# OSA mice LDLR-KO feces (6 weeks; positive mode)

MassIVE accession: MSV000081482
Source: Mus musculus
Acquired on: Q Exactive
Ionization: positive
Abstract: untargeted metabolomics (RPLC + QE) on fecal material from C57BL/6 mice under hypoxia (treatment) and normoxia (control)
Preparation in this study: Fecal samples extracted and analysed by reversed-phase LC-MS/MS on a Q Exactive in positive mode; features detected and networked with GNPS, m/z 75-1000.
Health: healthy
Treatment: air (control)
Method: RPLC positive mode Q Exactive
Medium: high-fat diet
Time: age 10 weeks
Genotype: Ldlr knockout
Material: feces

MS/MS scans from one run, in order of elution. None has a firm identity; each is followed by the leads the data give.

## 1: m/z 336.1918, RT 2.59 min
strong (>30%): 86.096 [C5H12N+] 120.081 [C8H10N+] 143.118 [C7H15N2O+ (C10H11NO3 lost)] 166.086 [C9H12NO2+ (C8H14N2O2 lost)]
medium (5-30%): 70.065 [C4H8N+] 72.081 [C4H10N+] 84.081 [C5H10N+] 121.084 144.122 159.092 [C10H11N2+ (C7H15NO4 lost)] 171.113 [C8H15N2O2+ (C9H11NO2 lost)] 177.102 [C10H13N2O+ (C7H13NO3 lost)]
weak (<5%): 87.100 130.065 [C9H8N+] 167.090 188.071 [C11H10NO2+ (C6H16N2O2 lost)]
Result: Tentatively Gly-Leu-Phe, CC(C)CC(NC(=O)CN)C(=O)NC(Cc1ccccc1)C(=O)O or a related isomer (C17H25N3O4, [M+H]+).
Ranked candidates for C17H25N3O4 [M+H]+: 29% Gly-Leu-Phe, CC(C)CC(NC(=O)CN)C(=O)NC(Cc1ccccc1)C(=O)O; 5% Gly-Phe-Leu, CC(C)CC(NC(=O)C(Cc1ccccc1)NC(=O)CN)C(=O)O; 5% Gly-Phe-Ile, CCC(C)C(NC(=O)C(Cc1ccccc1)NC(=O)CN)C(=O)O; 5% Gly-Ile-Phe, CCC(C)C(NC(=O)CN)C(=O)NC(Cc1ccccc1)C(=O)O; 56% something else

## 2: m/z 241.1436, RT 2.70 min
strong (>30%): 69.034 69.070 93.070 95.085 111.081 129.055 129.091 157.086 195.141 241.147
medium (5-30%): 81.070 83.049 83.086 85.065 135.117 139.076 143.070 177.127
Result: Precursor loses CH2O2 + H2O to 177.127, C6H10O4 to 95.085. Low-mass fragments fit 135.117 C10H15+, 95.085 C7H11+, 93.070 C7H9+, 83.086 C6H11+, 81.070 C6H9+, 69.070 C5H9+.

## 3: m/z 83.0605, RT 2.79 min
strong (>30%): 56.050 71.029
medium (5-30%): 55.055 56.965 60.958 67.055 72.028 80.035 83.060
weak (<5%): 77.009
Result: The ion is C4H7N2+. This scan alone may not settle the call.

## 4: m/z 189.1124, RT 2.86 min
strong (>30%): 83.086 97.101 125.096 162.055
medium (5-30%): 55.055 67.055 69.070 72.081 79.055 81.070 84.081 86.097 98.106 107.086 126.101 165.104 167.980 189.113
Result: Precursor loses CH2O2 + H2O to 125.096. Low-mass fragments fit 97.101 C7H13+, 86.097 C5H12N+, 84.081 C5H10N+, 83.086 C6H11+, 81.070 C6H9+, 72.081 C4H10N+, 69.070 C5H9+, 67.055 C5H7+, 55.055 C4H7+.

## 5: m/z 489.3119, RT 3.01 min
strong (>30%): 86.096 [C5H12N+] 104.053 [C4H10NS+] 199.181 [C11H23N2O+]
medium (5-30%): 56.050 [C3H6N+] 70.065 [C4H8N+] 72.081 [C4H10N+] 87.100 116.071 [C5H10NO2+] 120.081 [C8H10N+] 217.137 [C10H21N2OS+] 227.175 [C12H23N2O2+] 229.155 [C11H21N2O3+] 233.165 [C14H21N2O+] 261.159 [C15H21N2O2+] 263.142
weak (<5%): 200.184
Result: Best ion formula, uncertain: C23H45N4O5S+.

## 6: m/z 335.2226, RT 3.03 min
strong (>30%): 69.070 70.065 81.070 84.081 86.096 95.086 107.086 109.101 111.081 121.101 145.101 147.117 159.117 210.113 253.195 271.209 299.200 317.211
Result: Precursor loses H2O to 317.211. Low-mass fragments fit 159.117 C12H15+, 147.117 C11H15+, 145.101 C11H13+, 109.101 C8H13+, 107.086 C8H11+, 95.086 C7H11+, 86.096 C5H12N+, 84.081 C5H10N+, 81.070 C6H9+, 70.065 C4H8N+, 69.070 C5H9+.

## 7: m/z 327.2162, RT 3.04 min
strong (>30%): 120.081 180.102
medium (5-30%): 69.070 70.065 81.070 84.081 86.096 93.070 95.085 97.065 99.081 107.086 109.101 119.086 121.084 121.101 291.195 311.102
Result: Precursor loses 2 H2O to 291.195. Low-mass fragments fit 120.081 C8H10N+, 119.086 C9H11+, 109.101 C8H13+, 107.086 C8H11+, 95.085 C7H11+, 93.070 C7H9+, 86.096 C5H12N+, 84.081 C5H10N+, 81.070 C6H9+, 70.065 C4H8N+, 69.070 C5H9+.

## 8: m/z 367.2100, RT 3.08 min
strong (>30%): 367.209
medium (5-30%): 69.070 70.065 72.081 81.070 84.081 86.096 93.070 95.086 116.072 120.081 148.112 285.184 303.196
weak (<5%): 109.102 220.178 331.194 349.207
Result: Precursor loses CH2O2 + H2O to 303.196. Low-mass fragments fit 148.112 C10H14N+, 120.081 C8H10N+, 116.072 C5H10NO2+, 109.102 C8H13+, 95.086 C7H11+, 93.070 C7H9+, 86.096 C5H12N+, 84.081 C5H10N+, 81.070 C6H9+, 72.081 C4H10N+, 70.065 C4H8N+, 69.070 C5H9+.

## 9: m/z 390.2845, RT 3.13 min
strong (>30%): 86.096 104.071 149.023 [C8H5O3+]
medium (5-30%): 57.070 [C4H9+] 70.065 71.086 [C5H11+] 72.081 84.081 86.060 95.085 [C7H11+] 120.081 167.034 [C8H7O4+] 180.102 [C10H14NO2+] 185.165 204.160 [C10H22NO3+ (C10H18O3 lost)] 390.284 [C20H40NO6+ precursor]
weak (<5%): 81.070 [C6H9+] 109.101 [C8H13+]
Result: Best ion formula, uncertain: C20H40NO6+. This spectrum alone may not be enough to confirm it.

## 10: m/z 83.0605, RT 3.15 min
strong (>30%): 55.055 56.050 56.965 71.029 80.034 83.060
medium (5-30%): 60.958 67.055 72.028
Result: The ion is C4H7N2+. This scan alone may not settle the call. Some main peaks are unassigned, so the spectrum may be mixed.

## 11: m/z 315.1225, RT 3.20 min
strong (>30%): 133.065 [C9H9O+ (C9H10O4 lost)]
medium (5-30%): 86.096 105.070 [C8H9+] 107.049 [C7H7O+] 123.044 [C7H7O2+ (C11H12O3 lost)] 134.068 145.065 [C10H9O+ (C8H10O4 lost)] 149.060 [C9H9O2+ (C9H10O3 lost)] 165.055 [C9H9O3+ (C9H10O2 lost)] 255.069 269.189 279.101 [C18H15O3+ (2 H2O lost)] 297.112 [C18H17O4+ (H2O lost)] 298.186
weak (<5%): 95.085 [C7H11+] 159.117 [C12H15+ (C6H4O5 lost)] 166.086 298.119
Result: Tentatively 6-Hydroxyenterolactone, O=C1OCC(Cc2cccc(O)c2)C1Cc1cc(O)ccc1O or a related isomer (C18H18O5, [M+H]+). Class: Furanoid lignans.
Ranked candidates for C18H18O5 [M+H]+: 26% 5-Hydroxyenterolactone, O=C1OCC(Cc2cccc(O)c2)C1Cc1cc(O)cc(O)c1; 10% 4'-Hydroxyenterolactone, O=C1OCC(Cc2ccc(O)c(O)c2)C1Cc1cccc(O)c1; 8% 4-Hydroxyenterolactone, O=C1OCC(Cc2cccc(O)c2)C1Cc1ccc(O)c(O)c1; 4% 6'-Hydroxyenterolactone, O=C1OCC(Cc2cc(O)ccc2O)C1Cc1cccc(O)c1; 4% 6-Hydroxyenterolactone, O=C1OCC(Cc2cccc(O)c2)C1Cc1cc(O)ccc1O; 48% something else

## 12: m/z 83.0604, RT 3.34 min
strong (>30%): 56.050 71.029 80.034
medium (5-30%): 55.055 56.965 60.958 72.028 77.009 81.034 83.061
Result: The ion is C4H7N2+. This scan alone may not settle the call. Some main peaks are unassigned, so the spectrum may be mixed.

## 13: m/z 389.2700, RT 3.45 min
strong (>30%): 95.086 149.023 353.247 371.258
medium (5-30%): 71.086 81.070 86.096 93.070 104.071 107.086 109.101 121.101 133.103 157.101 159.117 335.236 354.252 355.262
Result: Precursor loses H2O to 371.258, 2 H2O to 353.247. Low-mass fragments fit 157.101 C12H13+, 109.101 C8H13+, 107.086 C8H11+, 104.071 C4H10NO2+, 95.086 C7H11+, 93.070 C7H9+, 86.096 C5H12N+, 81.070 C6H9+, 71.086 C5H11+.

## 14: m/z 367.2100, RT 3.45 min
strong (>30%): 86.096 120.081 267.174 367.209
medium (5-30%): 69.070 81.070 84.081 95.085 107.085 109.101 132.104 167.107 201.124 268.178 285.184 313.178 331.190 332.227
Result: Precursor loses 2 H2O to 331.190, 3 H2O to 313.178. Low-mass fragments fit 120.081 C8H10N+, 109.101 C8H13+, 107.085 C8H11+, 95.085 C7H11+, 86.096 C5H12N+, 84.081 C5H10N+, 81.070 C6H9+, 69.070 C5H9+.

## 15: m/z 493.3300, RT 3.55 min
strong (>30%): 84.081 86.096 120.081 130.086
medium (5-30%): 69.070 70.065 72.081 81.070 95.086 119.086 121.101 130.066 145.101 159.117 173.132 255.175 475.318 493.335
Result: Precursor loses H2O to 475.318. Low-mass fragments fit 159.117 C12H15+, 145.101 C11H13+, 130.066 C9H8N+, 120.081 C8H10N+, 119.086 C9H11+, 95.086 C7H11+, 86.096 C5H12N+, 84.081 C5H10N+, 81.070 C6H9+, 72.081 C4H10N+, 70.065 C4H8N+, 69.070 C5H9+. Tentative formulas, best first: C24H49N2O6S+, score 0.26; C27H45N2O6+, score 0.11.

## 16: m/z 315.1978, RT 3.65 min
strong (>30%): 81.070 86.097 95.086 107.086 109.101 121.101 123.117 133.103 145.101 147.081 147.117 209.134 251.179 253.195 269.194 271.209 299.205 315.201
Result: Precursor loses CO2 to 271.209, CH2O2 to 269.194. Low-mass fragments fit 147.117 C11H15+, 145.101 C11H13+, 123.117 C9H15+, 109.101 C8H13+, 107.086 C8H11+, 95.086 C7H11+, 86.097 C5H12N+, 81.070 C6H9+.

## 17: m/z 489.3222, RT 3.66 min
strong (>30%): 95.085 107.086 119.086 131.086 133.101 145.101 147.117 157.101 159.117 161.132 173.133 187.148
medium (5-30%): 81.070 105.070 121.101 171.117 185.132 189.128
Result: Low-mass fragments fit 161.132 C12H17+, 159.117 C12H15+, 157.101 C12H13+, 147.117 C11H15+, 145.101 C11H13+, 133.101 C10H13+, 131.086 C10H11+, 119.086 C9H11+, 107.086 C8H11+, 105.070 C8H9+, 95.085 C7H11+, 81.070 C6H9+.

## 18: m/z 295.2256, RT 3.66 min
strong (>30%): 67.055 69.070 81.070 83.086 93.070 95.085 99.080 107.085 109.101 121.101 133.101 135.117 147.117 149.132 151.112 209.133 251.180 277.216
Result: Precursor loses H2O to 277.216. Low-mass fragments fit 149.132 C11H17+, 147.117 C11H15+, 135.117 C10H15+, 133.101 C10H13+, 109.101 C8H13+, 107.085 C8H11+, 95.085 C7H11+, 93.070 C7H9+, 83.086 C6H11+, 81.070 C6H9+, 69.070 C5H9+, 67.055 C5H7+.

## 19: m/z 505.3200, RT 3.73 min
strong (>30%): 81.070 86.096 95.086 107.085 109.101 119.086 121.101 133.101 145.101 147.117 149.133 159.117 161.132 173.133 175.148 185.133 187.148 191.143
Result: Low-mass fragments fit 173.133 C13H17+, 159.117 C12H15+, 149.133 C11H17+, 147.117 C11H15+, 145.101 C11H13+, 133.101 C10H13+, 119.086 C9H11+, 109.101 C8H13+, 107.085 C8H11+, 95.086 C7H11+, 86.096 C5H12N+, 81.070 C6H9+.

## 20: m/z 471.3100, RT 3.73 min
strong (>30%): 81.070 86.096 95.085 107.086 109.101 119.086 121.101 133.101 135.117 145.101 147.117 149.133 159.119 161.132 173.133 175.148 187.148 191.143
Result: Low-mass fragments fit 173.133 C13H17+, 149.133 C11H17+, 147.117 C11H15+, 145.101 C11H13+, 135.117 C10H15+, 133.101 C10H13+, 119.086 C9H11+, 109.101 C8H13+, 107.086 C8H11+, 95.085 C7H11+, 86.096 C5H12N+, 81.070 C6H9+.

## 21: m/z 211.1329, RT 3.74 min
strong (>30%): 105.070 [C8H9+ (C4H10O3 lost)] 107.086 [C8H11+ (C4H8O3 lost)] 147.117 [C11H15+ (CH2O2 + H2O lost)] 165.128 [C11H17O+ (CH2O2 lost)]
medium (5-30%): 81.070 [C6H9+ (C6H10O3 lost)] 93.070 [C7H9+ (C5H10O3 lost)] 95.086 [C7H11+ (C5H8O3 lost)] 108.089 119.086 [C9H11+ (C3H8O3 lost)] 121.101 123.117 [C9H15+ (C3H4O3 lost)] 148.120 166.131 175.112 [C12H15O+ (2 H2O lost)] 193.122 [C12H17O2+ (H2O lost)]
weak (<5%): 106.073 137.096 [C9H13O+ (C3H6O2 lost)] 137.133 [C10H17+ (C2H2O3 lost)]
Result: Ion C12H19O3+, likely [M+H]+ of C12H18O3; structure open.

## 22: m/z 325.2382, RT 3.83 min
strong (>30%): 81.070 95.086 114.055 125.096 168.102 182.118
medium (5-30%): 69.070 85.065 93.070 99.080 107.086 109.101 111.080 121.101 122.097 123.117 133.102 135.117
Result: Low-mass fragments fit 135.117 C10H15+, 133.102 C10H13+, 123.117 C9H15+, 122.097 C8H12N+, 114.055 C5H8NO2+, 109.101 C8H13+, 107.086 C8H11+, 95.086 C7H11+, 93.070 C7H9+, 81.070 C6H9+, 69.070 C5H9+.

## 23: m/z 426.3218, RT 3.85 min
strong (>30%): 355.263 [C24H35O2+ (H9NO3 lost)] 373.274 [C24H37O3+ (2 H2O + NH3 lost)] 374.277
medium (5-30%): 95.086 [C7H11+] 107.086 [C8H11+] 119.086 [C9H11+] 133.101 [C10H13+] 145.101 [C11H13+] 147.117 [C11H15+] 159.117 [C12H15+] 161.132 [C12H17+] 207.138 [C13H19O2+] 211.148 [C16H19+] 213.164 [C16H21+] 231.174 [C16H23O+ (C8H21NO4 lost)] 247.169 261.184 356.266
Result: Likely cholic acid, CC(CCC(=O)O)C1CCC2C3C(O)CC4CC(O)CCC4(C)C3CC(O)C12C or a close isomer (C24H40O5, [M+NH4]+). Class: Steroids and steroid derivatives.
Ranked candidates for C24H40O5 [M+NH4]+: 35% cholic acid, CC(CCC(=O)O)C1CCC2C3C(O)CC4CC(O)CCC4(C)C3CC(O)C12C; 16% Muricholic acid, CC(CCC(=O)O)C1CCC2C3C(O)C(O)C4CC(O)CCC4(C)C3CCC12C; 5% 1,3,12-Trihydroxycholan-24-oic acid, CC(CCC(=O)O)C1CCC2C3CCC4CC(O)CC(O)C4(C)C3CC(O)C12C; 4% avicholic acid, CC(CCC(=O)O)C1C(O)CC2C3C(O)CC4CC(O)CCC4(C)C3CCC21C; 4% 6a,12a-Dihydroxylithocholic acid, CC(CCC(=O)O)C1CCC2C3CC(O)C4CC(O)CCC4(C)C3CC(O)C12C; 36% something else

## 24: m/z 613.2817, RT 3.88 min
strong (>30%): 126.022 [C2H8NO3S+] 337.252 462.267 463.271 480.278
medium (5-30%): 159.117 [C12H15+] 199.148 [C15H19+] 208.064 [C7H14NO4S+] 209.133 213.164 [C16H21+] 227.143 [C16H19O+] 227.179 [C17H23+] 319.242 338.255 481.282 498.289 [C23H48NO6S2+ (C3HNO4 lost)] 499.292 516.299 [C26H46NO7S+ (H3NO3S lost)]
Result: Tentatively 3-Sulfocholyltaurine, CC(CCC(=O)NCCS(=O)(=O)O)C1CCC2C3C(O)CC4CC(OS(=O)(=O)O)CCC4(C)C3CC(O)C12C or a related isomer (C26H45NO10S2, [M+NH4]+). Class: Steroids and steroid derivatives.
Ranked candidates for C26H45NO10S2 [M+NH4]+: 28% 3-Sulfocholyltaurine, CC(CCC(=O)NCCS(=O)(=O)O)C1CCC2C3C(O)CC4CC(OS(=O)(=O)O)CCC4(C)C3CC(O)C12C; 14% CC(CCC(=O)NCCS(=O)(=O)O)C1CCC2C3C(OS(=O)(=O)O)CC4CC(O)CCC4(C)C3CC(O)C12C; 3% CC(CCC(=O)NCCS(=O)(=O)O)C1CCC2C3C(O)CC4CC(O)CCC4(C)C3CC(OS(=O)(=O)O)C12C (in silico); 55% something else

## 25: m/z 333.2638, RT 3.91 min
strong (>30%): 67.055 [C5H7+] 81.070 [C6H9+] 85.101 [C6H13+] 95.085 [C7H11+] 109.101 [C8H13+] 113.096 [C7H13O+] 149.132 [C11H17+ (C7H20O5 lost)] 279.231 [C18H31O2+ (3 H2O lost)]
medium (5-30%): 69.070 [C5H9+] 93.070 [C7H9+] 107.086 [C8H11+] 121.101 123.117 [C9H15+] 133.101 [C10H13+] 135.117 [C10H15+ (C8H22O5 lost)] 147.117 [C11H15+ (C7H22O5 lost)] 261.221 [C18H29O+ (H8O4 lost)] 280.235
Result: Ion C18H37O5+, likely [M+H]+ of C18H36O5; structure open. This scan alone may not settle the call.
